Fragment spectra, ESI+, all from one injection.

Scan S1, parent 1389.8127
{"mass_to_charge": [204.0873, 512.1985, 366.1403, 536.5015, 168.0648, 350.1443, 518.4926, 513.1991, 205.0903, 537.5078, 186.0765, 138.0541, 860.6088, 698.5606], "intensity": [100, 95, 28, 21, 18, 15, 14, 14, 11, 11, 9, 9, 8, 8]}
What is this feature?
[M+H]+ of C66H120N2O28; a weak lead is Fuc-GA1 t18:0/16:1, CCCCCCC=CCCCCCCCC(=O)NC(COC1OC(CO)C(OC2OC(CO)C(OC3OC(CO)C(O)C(OC4OC(CO)C(O)C(O)C4OC4OC(C)C(O)C(O)C4O)C3NC(C)=O)C(O)C2O)C(O)C1O)C(O)C(O)CCCCCCCCCCCCCC or something close to it. Class: Sphingolipids. Confidence 0.52. Observed at 10.4 min.
Chance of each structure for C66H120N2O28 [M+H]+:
Fuc-GA1 t18:0/16:1, CCCCCCC=CCCCCCCCC(=O)NC(COC1OC(CO)C(OC2OC(CO)C(OC3OC(CO)C(O)C(OC4OC(CO)C(O)C(O)C4OC4OC(C)C(O)C(O)C4O)C3NC(C)=O)C(O)C2O)C(O)C1O)C(O)C(O)CCCCCCCCCCCCCC 15%
none of these 85%
Fragment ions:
138.0541 = C7H8NO2+
168.0648 = C8H10NO3+
186.0765 = C8H12NO4+
204.0873 = C8H14NO5+
350.1443 = C14H24NO9+
366.1403 = C14H24NO10+
518.4926 = C34H64NO2+

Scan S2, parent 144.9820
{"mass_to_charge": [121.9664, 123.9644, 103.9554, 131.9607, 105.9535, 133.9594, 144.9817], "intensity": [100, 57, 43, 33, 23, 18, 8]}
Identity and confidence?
Reads as inorganic or metal-containing ion. Confidence 0.80. Observed at 10.5 min.

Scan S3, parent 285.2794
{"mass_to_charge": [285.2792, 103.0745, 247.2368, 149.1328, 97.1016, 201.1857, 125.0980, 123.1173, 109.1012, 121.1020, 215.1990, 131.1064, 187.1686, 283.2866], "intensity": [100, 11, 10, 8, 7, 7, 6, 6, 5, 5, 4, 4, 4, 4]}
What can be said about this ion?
Ion C18H37O2+, likely [M+H]+ of C18H36O2; structure open. Class: Fatty Acyls. Confidence 0.87. Observed at 10.9 min.
Fragment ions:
97.1016 = C7H13+
103.0745 = C5H11O2+
109.1012 = C8H13+
121.1020 = C9H13+
123.1173 = C9H15+
131.1064 = C7H15O2+
149.1328 = C11H17+
187.1686 = C11H23O2+ (loss of C7H14)
201.1857 = C12H25O2+ (loss of C6H12)
285.2792 = precursor

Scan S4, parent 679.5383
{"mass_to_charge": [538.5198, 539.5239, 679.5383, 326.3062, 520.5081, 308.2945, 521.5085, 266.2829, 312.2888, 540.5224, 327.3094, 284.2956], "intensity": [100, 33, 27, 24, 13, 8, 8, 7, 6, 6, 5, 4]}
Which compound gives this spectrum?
Tentatively the lipid PE-Cer 34:0;O3 (C36H75N2O7P, [M+H]+). Confidence 0.61. Observed at 11.0 min.
Fragment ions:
266.2829 = C18H36N+
284.2956 = C18H38NO+
308.2945 = C20H38NO+
312.2888 = C19H38NO2+
326.3062 = C20H40NO2+
520.5081 = C34H66NO2+
538.5198 = C34H68NO3+
679.5383 = precursor

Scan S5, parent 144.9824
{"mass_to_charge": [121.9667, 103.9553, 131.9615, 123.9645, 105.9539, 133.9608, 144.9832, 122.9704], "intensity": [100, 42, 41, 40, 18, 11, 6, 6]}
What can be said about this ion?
Reads as inorganic or metal-containing ion. Confidence 0.80. Observed at 11.1 min.

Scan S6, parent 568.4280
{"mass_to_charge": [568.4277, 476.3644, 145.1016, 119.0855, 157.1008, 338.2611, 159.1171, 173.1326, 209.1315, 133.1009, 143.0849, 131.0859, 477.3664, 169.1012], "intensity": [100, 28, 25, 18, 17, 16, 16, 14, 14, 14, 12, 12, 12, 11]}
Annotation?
By mass alone: 173.1326 C13H17+, 169.1012 C13H13+, 159.1171 C12H15+, 157.1008 C12H13+, 145.1016 C11H13+, 143.0849 C11H11+, 133.1009 C10H13+, 131.0859 C10H11+, 119.0855 C9H11+. Ranked ion formulas (unconfirmed): C36H59NO2P+, score 0.09. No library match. Observed at 11.1 min.

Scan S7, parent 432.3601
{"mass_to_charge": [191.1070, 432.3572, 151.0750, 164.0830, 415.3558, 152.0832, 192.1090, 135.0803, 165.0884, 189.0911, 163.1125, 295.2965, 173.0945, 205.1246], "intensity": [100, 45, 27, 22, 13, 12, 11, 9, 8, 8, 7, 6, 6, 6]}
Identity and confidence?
By mass alone: 163.1125 C11H15O+. Ranked ion formulas (unconfirmed): C24H51NO3P+, score 0.20; C26H46N3O2+, score 0.08. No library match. Observed at 11.3 min.

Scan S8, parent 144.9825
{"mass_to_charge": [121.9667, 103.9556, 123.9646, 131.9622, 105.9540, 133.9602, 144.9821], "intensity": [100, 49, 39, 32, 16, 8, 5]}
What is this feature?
Reads as inorganic or metal-containing ion. Confidence 0.80. Observed at 11.6 min.

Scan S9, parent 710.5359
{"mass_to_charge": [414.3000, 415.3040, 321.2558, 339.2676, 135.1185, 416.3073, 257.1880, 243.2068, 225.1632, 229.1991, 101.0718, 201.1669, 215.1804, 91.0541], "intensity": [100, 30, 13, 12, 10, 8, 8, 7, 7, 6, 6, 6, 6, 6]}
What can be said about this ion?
Ion C44H72NO6+, likely [M+H]+ of C44H71NO6; structure open. A better scan would help confirm this. Confidence 0.75. Observed at 11.9 min.
Chance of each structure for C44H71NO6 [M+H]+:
CCC=CCC=CCC=CCCCCCCCC(=O)OC1CCC2(C)C(CCC3C2CC(O)C2(C)C(C(C)CCC(=O)NCC(=O)O)CCC32)C1 25%
none of these 75%
Fragment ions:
91.0541 = C7H7+
215.1804 = C16H23+
225.1632 = C17H21+
339.2676 = C24H35O+
414.3000 = C26H40NO3+

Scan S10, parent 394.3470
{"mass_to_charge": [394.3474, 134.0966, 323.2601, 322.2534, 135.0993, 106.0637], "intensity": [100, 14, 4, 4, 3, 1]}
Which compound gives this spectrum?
Likely DODPA, CC(C)(C)CC(C)(C)c1ccc(Nc2ccc(C(C)(C)CC(C)(C)C)cc2)cc1 (C28H43N, [M+H]+). Class: Benzene and substituted derivatives. Confidence 0.71. Observed at 12.1 min.
Chance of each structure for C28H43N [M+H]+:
DODPA, CC(C)(C)CC(C)(C)c1ccc(Nc2ccc(C(C)(C)CC(C)(C)C)cc2)cc1 71%
CCCCCC(C)(C)c1ccc(Nc2ccc(C(C)(C)CCCCC)cc2)cc1 12%
CCC(C)(C)C(C)(C)c1ccc(Nc2ccc(C(C)(C)C(C)(C)CC)cc2)cc1 4%
none of these 13%
Fragment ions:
134.0966 = C9H12N+
322.2534 = C23H32N+ (piece *C(C)(C)c1ccc(Nc2ccc(C(C)(C)CC(C)(C)C)cc2)cc1)
323.2601 = C23H33N+•
394.3474 = precursor

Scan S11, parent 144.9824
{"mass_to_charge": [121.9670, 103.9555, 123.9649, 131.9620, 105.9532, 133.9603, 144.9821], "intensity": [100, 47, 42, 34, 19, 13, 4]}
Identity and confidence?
Reads as inorganic or metal-containing ion. Confidence 0.80. Observed at 12.1 min.

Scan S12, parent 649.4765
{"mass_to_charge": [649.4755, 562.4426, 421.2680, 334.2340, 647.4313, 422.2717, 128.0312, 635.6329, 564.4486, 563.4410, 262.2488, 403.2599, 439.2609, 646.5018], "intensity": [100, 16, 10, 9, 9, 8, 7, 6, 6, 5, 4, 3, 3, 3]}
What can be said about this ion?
Ion C35H66N2NaO7+, likely [M+Na]+ of C35H66N2O7; structure open. Class: Carboxylic acids and derivatives. Confidence 0.93. Observed at 12.1 min.
Chance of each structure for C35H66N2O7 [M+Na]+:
NAGlySer 14:0/16:0, CCCCCCCCCCCCCC(=O)OC(CCCCCCCC)CCCCCCC(=O)NCC(=O)NC(CO)C(=O)O 15%
CC(C)CCCCCCCCCCC(=O)OC(CCCCCCCCCCC(C)C)CC(=O)NCC(=O)NC(CO)C(=O)O (in silico) 7%
CCCCCCCCCCCCCC(=O)OC(CCCCCCCCCCCCC)CC(=O)NCC(=O)NC(CO)C(=O)O (in silico) 5%
none of these 73%
Fragment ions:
128.0312 = C3H7NNaO3+
334.2340 = C18H33NNaO3+
421.2680 = C21H38N2NaO5+
562.4426 = C32H61NNaO5+ (loss of C3H5NO2)
649.4755 = precursor

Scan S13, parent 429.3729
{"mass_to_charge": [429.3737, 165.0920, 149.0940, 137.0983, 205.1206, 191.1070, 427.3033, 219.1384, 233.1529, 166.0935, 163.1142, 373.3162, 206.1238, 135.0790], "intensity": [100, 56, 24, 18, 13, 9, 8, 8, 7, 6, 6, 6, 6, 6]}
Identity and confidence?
The ion is C29H49O2+. A better scan would help confirm this. Observed at 12.2 min.

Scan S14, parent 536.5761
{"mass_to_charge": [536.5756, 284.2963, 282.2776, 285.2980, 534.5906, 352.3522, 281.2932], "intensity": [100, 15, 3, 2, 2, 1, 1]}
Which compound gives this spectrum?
[M+H]+ of C36H73NO; a weak lead is N-octadecyloctadecanamide, CCCCCCCCCCCCCCCCCCNC(=O)CCCCCCCCCCCCCCCCC or something close to it. A better scan would help confirm this. Confidence 0.51. Observed at 12.3 min.
Chance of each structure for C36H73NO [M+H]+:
N-octadecyloctadecanamide, CCCCCCCCCCCCCCCCCCNC(=O)CCCCCCCCCCCCCCCCC 51%
16-methyl-N-(16-methylheptadecyl)heptadecanamide, CC(C)CCCCCCCCCCCCCCCNC(=O)CCCCCCCCCCCCCCC(C)C 4%
none of these 45%
Fragment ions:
284.2963 = C18H38NO+
536.5756 = precursor

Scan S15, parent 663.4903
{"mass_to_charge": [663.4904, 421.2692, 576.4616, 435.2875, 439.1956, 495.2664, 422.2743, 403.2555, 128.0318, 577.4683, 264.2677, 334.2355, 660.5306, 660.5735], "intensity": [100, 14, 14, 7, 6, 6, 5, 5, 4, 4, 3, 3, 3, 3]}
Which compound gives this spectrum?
[M+Na]+ of C36H68N2O7; a weak lead is Topostin D (D640), CCCCCCCCCCCCCC(CC(=O)NCC(=O)NC(CO)C(=O)O)OC(=O)CCCCCCCCCCCC(C)C or something close to it. Class: Carboxylic acids and derivatives. Confidence 0.52. Observed at 12.4 min.
Chance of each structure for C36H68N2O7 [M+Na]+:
CC(C)CCCCCCCCCCCC(=O)OC(CCCCCCCCCCC(C)C)CC(=O)NCC(=O)NC(CO)C(=O)O 30%
NAGlySer 15:0/16:0, CCCCCCCCCCCCCCC(=O)OC(CCCCCCCC)CCCCCCC(=O)NCC(=O)NC(CO)C(=O)O 8%
Topostin D (D640), CCCCCCCCCCCCCC(CC(=O)NCC(=O)NC(CO)C(=O)O)OC(=O)CCCCCCCCCCCC(C)C 7%
CCCCCCCCCCCCCC(=O)OC(CCCCCCCC)CCCCCCCC(=O)NCC(=O)NC(CO)C(=O)O 7%
CC(C)CCCCCCCCCCCC(CC(=O)NCC(=O)NC(CO)C(=O)O)OC(=O)CCCCCCCCCCC(C)C (in silico) 6%
none of these 42%
Fragment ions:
128.0318 = C3H7NNaO3+
334.2355 = C18H33NNaO3+
403.2555 = C21H36N2NaO4+
421.2692 = C21H38N2NaO5+
663.4904 = precursor

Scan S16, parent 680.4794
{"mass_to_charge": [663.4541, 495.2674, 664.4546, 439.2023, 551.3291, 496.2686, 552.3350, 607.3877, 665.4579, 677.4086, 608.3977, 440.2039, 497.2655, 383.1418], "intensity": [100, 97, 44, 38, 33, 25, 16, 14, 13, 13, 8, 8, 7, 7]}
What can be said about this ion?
Likely Tris(2,4-di-tert-butylphenyl)phosphate, CC(C)(C)c1ccc(OP(=O)(Oc2ccc(C(C)(C)C)cc2C(C)(C)C)Oc2ccc(C(C)(C)C)cc2C(C)(C)C)c(C(C)(C)C)c1 (C42H63O4P, [M+NH4]+). Class: Organic phosphoric acids and derivatives. Confidence 0.79. Observed at 12.4 min.
Chance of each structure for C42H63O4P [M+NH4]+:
Tris(2,4-di-tert-butylphenyl)phosphate, CC(C)(C)c1ccc(OP(=O)(Oc2ccc(C(C)(C)C)cc2C(C)(C)C)Oc2ccc(C(C)(C)C)cc2C(C)(C)C)c(C(C)(C)C)c1 79%
none of these 21%
Fragment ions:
383.1418 = C22H24O4P+
439.2023 = C26H32O4P+
495.2674 = C30H40O4P+
551.3291 = C34H48O4P+
663.4541 = C42H64O4P+ (loss of NH3)

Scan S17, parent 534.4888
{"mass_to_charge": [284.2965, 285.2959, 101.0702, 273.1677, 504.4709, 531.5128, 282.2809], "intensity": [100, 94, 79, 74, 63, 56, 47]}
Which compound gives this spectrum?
Tentative composition C34H64NO3+. Some main peaks are unassigned, so the spectrum may be mixed. Observed at 12.4 min.

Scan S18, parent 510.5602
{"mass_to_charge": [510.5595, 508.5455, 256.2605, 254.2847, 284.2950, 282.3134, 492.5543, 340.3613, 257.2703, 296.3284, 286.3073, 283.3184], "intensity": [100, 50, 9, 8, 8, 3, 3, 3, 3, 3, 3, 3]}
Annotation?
The ion is C34H72NO+. Observed at 12.5 min.

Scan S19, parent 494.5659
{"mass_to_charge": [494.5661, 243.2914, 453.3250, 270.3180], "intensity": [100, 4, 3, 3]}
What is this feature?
Tentative composition C34H72N+. Observed at 12.5 min.

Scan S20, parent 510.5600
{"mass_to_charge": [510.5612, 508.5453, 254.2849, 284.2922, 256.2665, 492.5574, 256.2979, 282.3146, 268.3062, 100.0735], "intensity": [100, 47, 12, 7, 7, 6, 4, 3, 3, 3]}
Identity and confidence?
Tentative composition C34H72NO+. A better scan would help confirm this. Observed at 12.5 min.

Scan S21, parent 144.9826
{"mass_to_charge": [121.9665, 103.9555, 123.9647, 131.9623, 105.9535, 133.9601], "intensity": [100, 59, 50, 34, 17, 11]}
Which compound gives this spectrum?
Reads as inorganic or metal-containing ion. Confidence 0.80. Observed at 12.7 min.

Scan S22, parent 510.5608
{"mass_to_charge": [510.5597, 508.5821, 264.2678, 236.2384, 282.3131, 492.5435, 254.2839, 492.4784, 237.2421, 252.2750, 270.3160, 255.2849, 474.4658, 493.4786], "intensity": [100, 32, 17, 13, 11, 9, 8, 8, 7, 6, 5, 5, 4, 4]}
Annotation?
Tentative composition C34H72NO+. A better scan would help confirm this. Observed at 12.7 min.

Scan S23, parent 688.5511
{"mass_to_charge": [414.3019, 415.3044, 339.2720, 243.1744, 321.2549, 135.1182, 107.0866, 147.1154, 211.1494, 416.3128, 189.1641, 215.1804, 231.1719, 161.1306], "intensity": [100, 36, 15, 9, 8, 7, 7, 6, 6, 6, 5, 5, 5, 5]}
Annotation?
[M+H]+ of C42H73NO6; a weak lead is CCCCCCCCCCCCCCCC(=O)OC1CCC2(C)C(CCC3C2CC(O)C2(C)C(C(C)CCC(=O)NCC(=O)O)CCC32)C1 or something close to it. Class: Steroids and steroid derivatives. Confidence 0.52. Observed at 13.1 min.
Chance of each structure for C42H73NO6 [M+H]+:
CCCCCCCCCCCCCCCC(=O)OC1CCC2(C)C(CCC3C2CC(O)C2(C)C(C(C)CCC(=O)NCC(=O)O)CCC32)C1 45%
none of these 55%
Fragment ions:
107.0866 = C8H11+
189.1641 = C14H21+
211.1494 = C16H19+
215.1804 = C16H23+
243.1744 = C17H23O+
414.3019 = C26H40NO3+

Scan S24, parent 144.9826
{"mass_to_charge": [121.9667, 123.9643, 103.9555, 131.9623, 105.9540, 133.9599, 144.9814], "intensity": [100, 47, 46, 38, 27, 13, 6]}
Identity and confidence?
Reads as inorganic or metal-containing ion. Confidence 0.80. Observed at 13.2 min.

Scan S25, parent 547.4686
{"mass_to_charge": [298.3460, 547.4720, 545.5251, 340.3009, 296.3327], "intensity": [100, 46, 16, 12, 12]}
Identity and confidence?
Tentative composition C33H64NaO4+. This ion alone may not settle the call. Some main peaks are unassigned, so the spectrum may be mixed. Observed at 13.5 min.

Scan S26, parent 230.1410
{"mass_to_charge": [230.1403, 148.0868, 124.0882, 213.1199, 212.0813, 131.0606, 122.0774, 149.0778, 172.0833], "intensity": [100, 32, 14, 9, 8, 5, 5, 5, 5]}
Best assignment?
The ion is C12H16N5+. A better scan would help confirm this. Observed at 13.6 min.

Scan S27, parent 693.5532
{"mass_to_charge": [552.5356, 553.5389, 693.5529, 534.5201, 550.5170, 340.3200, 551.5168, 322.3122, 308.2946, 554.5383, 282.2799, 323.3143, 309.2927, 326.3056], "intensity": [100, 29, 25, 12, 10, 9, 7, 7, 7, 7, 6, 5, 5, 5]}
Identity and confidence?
Likely the lipid PE-Cer 35:0;O3 (C37H77N2O7P, [M+H]+). Confidence 0.89. Observed at 13.6 min.
Fragment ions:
282.2799 = C18H36NO+
308.2946 = C20H38NO+
322.3122 = C21H40NO+
326.3056 = C20H40NO2+
340.3200 = C21H42NO2+
550.5170 = C35H68NO3+
551.5168 = C34H67N2O3+
552.5356 = C35H70NO3+
693.5529 = precursor

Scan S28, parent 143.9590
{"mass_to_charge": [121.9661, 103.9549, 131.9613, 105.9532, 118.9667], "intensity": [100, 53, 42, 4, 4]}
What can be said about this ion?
Reads as inorganic or metal-containing ion. Confidence 0.80. Observed at 13.7 min.

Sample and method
Organism or sample type: Homo sapiens
Instrument: maXis
Study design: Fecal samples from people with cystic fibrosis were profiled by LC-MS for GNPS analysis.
Material: feces
Clinical group: cystic fibrosis
Project: CF Fecal study
Keywords: cystic fibrosis, fecal
Repository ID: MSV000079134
